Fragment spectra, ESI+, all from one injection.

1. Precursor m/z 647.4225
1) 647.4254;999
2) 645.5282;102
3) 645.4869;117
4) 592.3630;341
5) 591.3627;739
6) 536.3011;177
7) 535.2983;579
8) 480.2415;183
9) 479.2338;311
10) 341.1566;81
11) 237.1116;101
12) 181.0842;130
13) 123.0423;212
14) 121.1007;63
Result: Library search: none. No confident formula. By mass alone: 121.1007 C9H13+. Eluted at 11.0 min.

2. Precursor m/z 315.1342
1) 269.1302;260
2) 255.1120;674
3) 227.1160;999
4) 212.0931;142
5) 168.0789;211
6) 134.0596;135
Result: Ion formula C17H19N2O4+; adduct and structure open. A better scan would help confirm this. Eluted at 4.6 min.

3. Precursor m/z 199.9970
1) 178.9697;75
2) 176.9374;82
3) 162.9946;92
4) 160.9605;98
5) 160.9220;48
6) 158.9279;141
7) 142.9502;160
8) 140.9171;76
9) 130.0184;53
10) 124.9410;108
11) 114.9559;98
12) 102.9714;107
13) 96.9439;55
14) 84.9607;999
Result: Likely inorganic or metal-containing ion. Eluted at 0.2 min.

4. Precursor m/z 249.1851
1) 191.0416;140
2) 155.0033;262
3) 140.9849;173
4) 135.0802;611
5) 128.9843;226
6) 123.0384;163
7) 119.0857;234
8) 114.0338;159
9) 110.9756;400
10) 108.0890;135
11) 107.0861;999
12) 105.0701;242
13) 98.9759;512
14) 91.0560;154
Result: Ion formula C16H25O2+; adduct and structure open. Much of the strong signal is not assigned to this ion. Eluted at 6.3 min.

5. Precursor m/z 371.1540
1) 253.1963;112
2) 197.1324;62 C15H17+
3) 192.1125;69
4) 183.1158;42
5) 168.1000;53
6) 166.0813;96
7) 165.1072;52
8) 165.0789;999 C9H11NO2+•
9) 164.1078;280 C10H14NO+
10) 149.0845;39
11) 147.1174;59 C11H15+
12) 134.0920;107
13) 133.0894;696 C9H11N+•
14) 105.0570;47
Result: Best ion formula, uncertain: C19H23N4O2S+. Eluted at 5.0 min.
Ranked candidates: CCN(CCO)c1ccc(N=Nc2sc3cc(OC)ccc3[n+]2C)cc1 as [M]+ (0.30); CCOc1ccc2nc(N=Nc3ccc(N(CC)CCO)cc3)sc2c1 as [M+H]+ (0.04); other (0.66)

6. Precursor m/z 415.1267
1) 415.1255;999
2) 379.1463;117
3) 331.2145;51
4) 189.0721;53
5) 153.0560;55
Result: Best ion formula, uncertain: C25H25ClNaS+. A better scan would help confirm this. Eluted at 4.5 min.

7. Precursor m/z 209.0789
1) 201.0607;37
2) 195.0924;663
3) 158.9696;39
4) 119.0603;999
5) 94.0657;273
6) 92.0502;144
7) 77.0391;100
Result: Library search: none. No confident formula. By mass alone: 119.0603 C7H7N2+, 92.0502 C6H6N+. Eluted at 3.2 min.

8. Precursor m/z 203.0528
1) 203.0563;51
2) 144.1015;118
3) 128.1080;55
4) 102.0916;386
5) 86.0322;52
6) 85.0289;999 C4H5O2+
Result: Best ion formula, uncertain: C6H12NaO6+. Eluted at 0.2 min.

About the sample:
Organism: Homo sapiens
Instrument: maXis
Preparation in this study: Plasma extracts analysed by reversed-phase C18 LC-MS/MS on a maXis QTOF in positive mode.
Material: blood plasma
Method: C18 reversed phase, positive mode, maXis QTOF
Project: ONR - Human-Plasma - QTOF
Accession: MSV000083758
